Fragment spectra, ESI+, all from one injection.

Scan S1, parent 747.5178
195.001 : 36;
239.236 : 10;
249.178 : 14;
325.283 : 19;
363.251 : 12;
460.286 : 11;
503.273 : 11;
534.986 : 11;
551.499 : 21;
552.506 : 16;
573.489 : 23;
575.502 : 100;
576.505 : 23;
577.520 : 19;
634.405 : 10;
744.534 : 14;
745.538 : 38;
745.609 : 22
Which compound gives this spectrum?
Best ion formula, uncertain: C40H76O10P+. A better scan would help confirm this. Retention time: 10.7 min.

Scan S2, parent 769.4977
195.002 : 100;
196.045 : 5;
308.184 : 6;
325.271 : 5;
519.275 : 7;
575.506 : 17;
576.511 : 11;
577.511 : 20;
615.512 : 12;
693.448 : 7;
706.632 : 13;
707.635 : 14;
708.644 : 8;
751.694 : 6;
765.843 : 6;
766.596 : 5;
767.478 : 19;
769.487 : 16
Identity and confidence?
Best ion formula, uncertain: C40H75NaO10P+. Retention time: 11.7 min.
Annotated peaks: 195.002: C3H9NaO6P+; 325.271: C18H38NaO3+; 615.512: C36H72O5P+

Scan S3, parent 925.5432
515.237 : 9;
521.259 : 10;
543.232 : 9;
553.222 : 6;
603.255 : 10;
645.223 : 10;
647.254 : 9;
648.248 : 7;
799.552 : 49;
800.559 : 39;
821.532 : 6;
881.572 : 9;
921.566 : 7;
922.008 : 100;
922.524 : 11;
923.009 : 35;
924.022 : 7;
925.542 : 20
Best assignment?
Best ion formula, uncertain: C55H74N4NaO7+. Much of the strong signal is not assigned to this ion. Retention time: 11.6 min.

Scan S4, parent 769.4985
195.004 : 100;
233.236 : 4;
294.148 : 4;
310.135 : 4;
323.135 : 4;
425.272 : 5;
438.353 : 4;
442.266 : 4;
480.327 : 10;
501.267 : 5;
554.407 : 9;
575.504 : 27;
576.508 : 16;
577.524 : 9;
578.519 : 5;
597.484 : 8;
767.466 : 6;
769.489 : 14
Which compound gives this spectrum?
Ion C40H75NaO10P+, likely [M+Na]+ of C40H75O10P; structure open. Class: Glycerophospholipids. Estimated probability 0.95. Retention time: 11.1 min.
Annotated peaks: 195.004: C3H9NaO6P+; 575.504: C37H67O4+; 769.489: C40H75NaO10P+ precursor

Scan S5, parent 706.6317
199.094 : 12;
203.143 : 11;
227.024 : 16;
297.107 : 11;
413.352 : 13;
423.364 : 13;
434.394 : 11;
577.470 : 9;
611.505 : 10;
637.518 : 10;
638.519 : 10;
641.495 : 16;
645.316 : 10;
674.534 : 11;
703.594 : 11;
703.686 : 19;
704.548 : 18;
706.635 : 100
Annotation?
The ion is C42H85NNaO5+. This ion alone may not settle the call. Retention time: 11.6 min.

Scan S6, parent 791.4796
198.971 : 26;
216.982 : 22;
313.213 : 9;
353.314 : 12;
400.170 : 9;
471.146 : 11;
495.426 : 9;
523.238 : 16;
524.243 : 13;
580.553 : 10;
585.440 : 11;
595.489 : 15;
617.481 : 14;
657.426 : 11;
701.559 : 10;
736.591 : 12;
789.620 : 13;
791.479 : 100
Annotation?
Best ion formula, uncertain: C42H73NaO10P+. A better scan would help confirm this. Retention time: 11.9 min.

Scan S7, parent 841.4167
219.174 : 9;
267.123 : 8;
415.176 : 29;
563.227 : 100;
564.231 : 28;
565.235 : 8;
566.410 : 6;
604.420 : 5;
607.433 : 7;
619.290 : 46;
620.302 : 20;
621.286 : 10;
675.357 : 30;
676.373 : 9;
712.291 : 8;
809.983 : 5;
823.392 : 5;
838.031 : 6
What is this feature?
Tentatively CC(C)(C)c1cc(CCC(=O)OCC(COC(=O)CCc2ccc(O)cc2)(COC(=O)CCc2ccc(O)cc2)COC(=O)CCc2ccc(O)cc2)cc(C(C)(C)C)c1O (C49H60O12, [M+H]+). Class: Carboxylic acids and derivatives. A better scan would help confirm this. Estimated probability 0.58. Retention time: 10.8 min.
Structure candidates for C49H60O12 [M+H]+, most likely first: CC(C)(C)c1cc(CCC(=O)OCC(COC(=O)CCc2ccc(O)cc2)(COC(=O)CCc2ccc(O)cc2)COC(=O)CCc2ccc(O)cc2)cc(C(C)(C)C)c1O (58%); something else (42%)
Annotated peaks: 219.174: C15H23O+; 267.123: C14H19O5+; 415.176: C23H27O7+; 563.227: C32H35O9+; 619.290: C36H43O9+; 621.286: C39H41O7+

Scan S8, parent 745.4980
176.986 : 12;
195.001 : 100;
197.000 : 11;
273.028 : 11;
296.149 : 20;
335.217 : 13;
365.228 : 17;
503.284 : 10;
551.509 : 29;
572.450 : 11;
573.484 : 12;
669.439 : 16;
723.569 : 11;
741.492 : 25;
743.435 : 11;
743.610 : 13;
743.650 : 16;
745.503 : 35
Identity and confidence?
Best ion formula, uncertain: C38H75NaO10P+. A better scan would help confirm this. Retention time: 11.9 min.

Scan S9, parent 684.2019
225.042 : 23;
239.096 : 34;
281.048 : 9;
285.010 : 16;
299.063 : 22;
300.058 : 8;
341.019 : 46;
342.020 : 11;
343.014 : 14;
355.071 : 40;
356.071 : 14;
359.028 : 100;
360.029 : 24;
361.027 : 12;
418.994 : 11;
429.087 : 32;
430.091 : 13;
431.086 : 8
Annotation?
Likely siloxane background ion. Estimated probability 0.95. Retention time: 11.8 min.

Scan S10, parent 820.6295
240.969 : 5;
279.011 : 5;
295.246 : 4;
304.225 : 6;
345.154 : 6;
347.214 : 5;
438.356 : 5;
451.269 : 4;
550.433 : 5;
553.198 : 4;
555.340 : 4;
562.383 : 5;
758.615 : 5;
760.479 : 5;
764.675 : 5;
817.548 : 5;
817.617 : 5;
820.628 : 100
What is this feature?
Best ion formula, uncertain: C46H87NNaO9+. This ion alone may not settle the call. Retention time: 11.2 min.

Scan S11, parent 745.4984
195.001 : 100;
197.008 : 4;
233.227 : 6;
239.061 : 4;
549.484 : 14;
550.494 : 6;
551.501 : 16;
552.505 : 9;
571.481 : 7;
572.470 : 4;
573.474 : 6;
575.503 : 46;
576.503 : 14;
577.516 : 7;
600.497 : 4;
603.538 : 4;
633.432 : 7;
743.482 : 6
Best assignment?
The ion is C38H75NaO10P+. A better scan would help confirm this. Retention time: 12.1 min.

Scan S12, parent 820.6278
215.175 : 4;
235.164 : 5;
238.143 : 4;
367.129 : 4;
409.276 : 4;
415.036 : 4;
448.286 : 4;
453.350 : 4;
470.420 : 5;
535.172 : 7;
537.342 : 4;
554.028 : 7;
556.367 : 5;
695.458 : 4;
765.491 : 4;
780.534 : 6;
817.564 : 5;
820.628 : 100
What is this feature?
Best ion formula, uncertain: C46H87NNaO9+. This ion alone may not settle the call. Retention time: 11.2 min.

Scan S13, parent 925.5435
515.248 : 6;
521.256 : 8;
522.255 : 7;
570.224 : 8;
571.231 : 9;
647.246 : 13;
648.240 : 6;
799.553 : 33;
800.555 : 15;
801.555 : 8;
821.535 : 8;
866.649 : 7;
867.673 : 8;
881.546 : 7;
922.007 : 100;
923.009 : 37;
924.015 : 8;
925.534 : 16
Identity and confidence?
Best ion formula, uncertain: C55H74N4NaO7+. Much of the strong signal is not assigned to this ion. Retention time: 11.5 min.

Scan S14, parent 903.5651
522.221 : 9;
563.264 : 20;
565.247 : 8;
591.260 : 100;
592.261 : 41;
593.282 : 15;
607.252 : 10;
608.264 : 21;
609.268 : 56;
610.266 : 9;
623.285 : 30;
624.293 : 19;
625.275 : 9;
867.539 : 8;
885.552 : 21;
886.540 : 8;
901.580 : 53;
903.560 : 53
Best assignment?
Ion C55H75N4O7+, likely [M+H]+ of C55H74N4O7; structure open. Class: Tetrapyrroles and derivatives. Estimated probability 0.79. Retention time: 10.9 min.
Annotated peaks: 522.221: C28H32N3O7+; 563.264: C34H35N4O4+; 565.247: C33H33N4O5+; 591.260: C35H35N4O5+; 607.252: C35H35N4O6+; 608.264: C37H38NO7+; 609.268: C35H37N4O6+; 623.285: C36H39N4O6+; 624.293: C38H42NO7+; 867.539: C55H71N4O5+ (loss of 2 H2O); 885.552: C55H73N4O6+ (loss of H2O); 903.560: C55H75N4O7+ precursor

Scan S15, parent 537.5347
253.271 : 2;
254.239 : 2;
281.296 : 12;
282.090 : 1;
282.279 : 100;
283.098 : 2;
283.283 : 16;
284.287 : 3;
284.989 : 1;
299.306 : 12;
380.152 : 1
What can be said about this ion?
[M+H]+ of C34H68N2O2; a weak lead is N-[2-(hexadecanoylamino)ethyl]hexadecanamide, CCCCCCCCCCCCCCCC(=O)NCCNC(=O)CCCCCCCCCCCCCCC or something close to it. Class: Fatty Acyls. Estimated probability 0.68. Retention time: 11.4 min.
Structure candidates for C34H68N2O2 [M+H]+, most likely first: N-[2-(hexadecanoylamino)ethyl]hexadecanamide, CCCCCCCCCCCCCCCC(=O)NCCNC(=O)CCCCCCCCCCCCCCC (68%); something else (32%)
Annotated peaks: 281.296: C18H37N2+; 282.279: C18H36NO+; 299.306: C18H39N2O+

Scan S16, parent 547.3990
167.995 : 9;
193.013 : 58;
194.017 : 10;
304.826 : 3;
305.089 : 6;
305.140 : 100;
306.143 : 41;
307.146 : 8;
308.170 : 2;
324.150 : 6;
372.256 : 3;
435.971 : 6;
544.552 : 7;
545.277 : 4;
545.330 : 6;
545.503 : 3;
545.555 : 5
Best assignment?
The ion is C33H55O6+. A better scan would help confirm this. Retention time: 10.8 min.

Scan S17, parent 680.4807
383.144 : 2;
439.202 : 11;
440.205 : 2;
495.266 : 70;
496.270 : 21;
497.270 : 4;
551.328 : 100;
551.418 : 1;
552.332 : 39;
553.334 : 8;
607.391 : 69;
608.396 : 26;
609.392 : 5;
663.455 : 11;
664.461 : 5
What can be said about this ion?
Likely Tris(2,4-di-tert-butylphenyl)phosphate, CC(C)(C)c1ccc(OP(=O)(Oc2ccc(C(C)(C)C)cc2C(C)(C)C)Oc2ccc(C(C)(C)C)cc2C(C)(C)C)c(C(C)(C)C)c1 (C42H63O4P, [M+NH4]+). Class: Organic phosphoric acids and derivatives. Estimated probability 0.80. Retention time: 11.3 min.
Structure candidates for C42H63O4P [M+NH4]+, most likely first: Tris(2,4-di-tert-butylphenyl)phosphate, CC(C)(C)c1ccc(OP(=O)(Oc2ccc(C(C)(C)C)cc2C(C)(C)C)Oc2ccc(C(C)(C)C)cc2C(C)(C)C)c(C(C)(C)C)c1 (80%); something else (20%)
Annotated peaks: 439.202: C26H32O4P+; 495.266: C30H40O4P+; 551.328: C34H48O4P+; 607.391: C38H56O4P+ (loss of C4H11N); 663.455: C42H64O4P+ (loss of NH3)

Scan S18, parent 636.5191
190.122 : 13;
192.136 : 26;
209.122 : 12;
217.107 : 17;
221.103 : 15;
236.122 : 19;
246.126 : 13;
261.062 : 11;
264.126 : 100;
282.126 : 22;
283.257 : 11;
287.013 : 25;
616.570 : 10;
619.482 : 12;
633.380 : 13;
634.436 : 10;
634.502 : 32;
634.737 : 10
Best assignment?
Best ion formula, uncertain: C38H70NO6+. A better scan would help confirm this. Much of the strong signal is not assigned to this ion. Retention time: 10.5 min.

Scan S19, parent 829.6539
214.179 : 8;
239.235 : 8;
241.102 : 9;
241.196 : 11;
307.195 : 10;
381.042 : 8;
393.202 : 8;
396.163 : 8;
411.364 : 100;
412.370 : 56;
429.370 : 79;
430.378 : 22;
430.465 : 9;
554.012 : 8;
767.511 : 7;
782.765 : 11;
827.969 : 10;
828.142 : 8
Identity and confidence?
Ion C51H89O8+, likely [M+H]+ of C51H88O8; structure open. A better scan would help confirm this. Estimated probability 0.71. Retention time: 10.7 min.
Structure candidates for C51H88O8 [M+H]+, most likely first: CCCCCCCCCCCCCCCC(=O)OCC1OC(OC2CCC3(C)C(=CC(=O)C4C3CCC3(C)C(C(C)CCC(CC)C(C)C)CCC43)C2)C(O)C(O)C1O (26%); something else (74%)
Annotated peaks: 411.364: C29H47O+; 412.370: C29H48O+•; 430.378: C29H50O2+•

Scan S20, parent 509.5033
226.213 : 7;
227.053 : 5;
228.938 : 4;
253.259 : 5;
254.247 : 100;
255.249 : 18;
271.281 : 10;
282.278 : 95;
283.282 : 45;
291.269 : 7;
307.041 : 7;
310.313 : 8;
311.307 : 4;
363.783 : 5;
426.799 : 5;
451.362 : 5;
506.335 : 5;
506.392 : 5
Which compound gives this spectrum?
Best ion formula, uncertain: C32H65N2O2+. Estimated probability 0.73. Retention time: 10.6 min.
Annotated peaks: 254.247: C16H32NO+; 282.278: C18H36NO+; 311.307: C19H39N2O+

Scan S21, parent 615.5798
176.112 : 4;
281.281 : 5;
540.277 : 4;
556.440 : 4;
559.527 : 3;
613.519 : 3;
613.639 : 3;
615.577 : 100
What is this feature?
Best ion formula, uncertain: C38H76N2NaO2+. This ion alone may not settle the call. Retention time: 11.6 min.

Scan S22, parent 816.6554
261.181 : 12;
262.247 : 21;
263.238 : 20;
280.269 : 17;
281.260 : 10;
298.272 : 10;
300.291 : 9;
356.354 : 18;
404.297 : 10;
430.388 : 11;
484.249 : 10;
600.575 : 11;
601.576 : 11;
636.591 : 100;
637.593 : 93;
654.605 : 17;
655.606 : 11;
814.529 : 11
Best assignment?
Likely the lipid HexCer 40:1;O4 (C46H89NO10, [M+H]+). Estimated probability 0.74. Retention time: 10.8 min.
Annotated peaks: 263.238: C18H31O+; 430.388: C25H52NO4+; 601.576: C37H77O5+; 636.591: C40H78NO4+; 637.593: C44H77O2+; 654.605: C40H80NO5+

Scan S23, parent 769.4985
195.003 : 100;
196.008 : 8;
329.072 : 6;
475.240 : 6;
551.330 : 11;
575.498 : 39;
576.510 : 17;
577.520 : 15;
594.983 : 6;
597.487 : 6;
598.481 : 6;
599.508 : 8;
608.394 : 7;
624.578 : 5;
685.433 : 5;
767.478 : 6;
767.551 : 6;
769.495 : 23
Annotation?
Best ion formula, uncertain: C40H75NaO10P+. Retention time: 11.4 min.
Annotated peaks: 195.003: C3H9NaO6P+; 551.330: C25H53NaO9P+; 575.498: C35H68NaO4+; 577.520: C37H69O4+; 769.495: C40H75NaO10P+ precursor

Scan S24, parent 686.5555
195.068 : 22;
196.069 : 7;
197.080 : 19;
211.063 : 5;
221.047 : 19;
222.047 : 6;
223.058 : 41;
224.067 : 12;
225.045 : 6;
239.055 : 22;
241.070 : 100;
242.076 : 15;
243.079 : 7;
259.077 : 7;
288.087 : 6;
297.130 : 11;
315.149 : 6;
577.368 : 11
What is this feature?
Best ion formula, uncertain: C39H76NO8+. A better scan would help confirm this. Estimated probability 0.80. Retention time: 11.0 min.
Annotated peaks: 195.068: C13H9NO+•; 197.080: C10H13O4+; 224.067: C11H12O5+•; 239.055: C11H11O6+; 241.070: C11H13O6+

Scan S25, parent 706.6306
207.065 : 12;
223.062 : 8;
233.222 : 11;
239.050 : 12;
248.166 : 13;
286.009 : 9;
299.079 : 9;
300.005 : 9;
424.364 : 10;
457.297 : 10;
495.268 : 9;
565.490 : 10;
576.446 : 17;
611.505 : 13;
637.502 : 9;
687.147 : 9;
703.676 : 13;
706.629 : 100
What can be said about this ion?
The ion is C42H85NNaO5+. This ion alone may not settle the call. Retention time: 11.6 min.

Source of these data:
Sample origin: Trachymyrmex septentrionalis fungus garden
Mass spectrometer: maXis
Study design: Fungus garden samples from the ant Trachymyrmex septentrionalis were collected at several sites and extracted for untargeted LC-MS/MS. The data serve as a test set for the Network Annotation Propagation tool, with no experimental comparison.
Method: C18 reversed phase, ESI, maXis Q-TOF
Extract: dichloromethane/methanol
Material: fungus garden
Project: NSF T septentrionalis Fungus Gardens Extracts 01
